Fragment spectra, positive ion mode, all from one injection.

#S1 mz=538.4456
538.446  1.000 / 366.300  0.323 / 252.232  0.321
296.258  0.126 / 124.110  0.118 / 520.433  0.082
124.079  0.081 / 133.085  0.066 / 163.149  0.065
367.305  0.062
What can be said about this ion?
Tentative composition C32H60NO5+. Observed at 9.4 min.
Fragment ions: 538.446 C32H60NO5+ (precursor) | 520.433 C32H58NO4+ loss of H2O | 366.300 C22H40NO3+ | 296.258 C18H34NO2+ | 252.232 C16H30NO+ | 124.110 C8H14N+

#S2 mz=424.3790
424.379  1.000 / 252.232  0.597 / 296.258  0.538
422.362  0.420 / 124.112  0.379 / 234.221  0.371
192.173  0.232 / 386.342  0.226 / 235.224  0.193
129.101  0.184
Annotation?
Ranked ion formulas (unconfirmed): C26H50NO3+ 0.88. The first would be C26H49NO3 as [M+H]+. If C26H50NO3+: peaks explained: 296.258 C18H34NO2+, 252.232 C16H30NO+, 234.221 C16H28N+, 192.173 C13H22N+, 124.112 C8H14N+. Observed at 9.6 min.

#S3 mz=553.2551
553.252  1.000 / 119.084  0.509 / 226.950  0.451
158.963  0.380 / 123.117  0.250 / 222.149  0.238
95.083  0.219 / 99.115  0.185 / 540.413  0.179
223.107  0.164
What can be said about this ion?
Fragments with one fitting formula: 123.117 C9H15+, 99.115 C7H15+. Observed at 12.6 min.

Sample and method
Sample origin: Xenorhabdus
Mass spectrometer: impact
Preparation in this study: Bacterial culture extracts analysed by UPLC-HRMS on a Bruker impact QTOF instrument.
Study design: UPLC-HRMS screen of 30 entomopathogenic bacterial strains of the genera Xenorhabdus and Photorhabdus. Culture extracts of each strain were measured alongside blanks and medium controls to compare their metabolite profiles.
Study: Xenorhabdus Photorhabdus GoetheUni
Tags: Xenorhabdus, Photorhabus
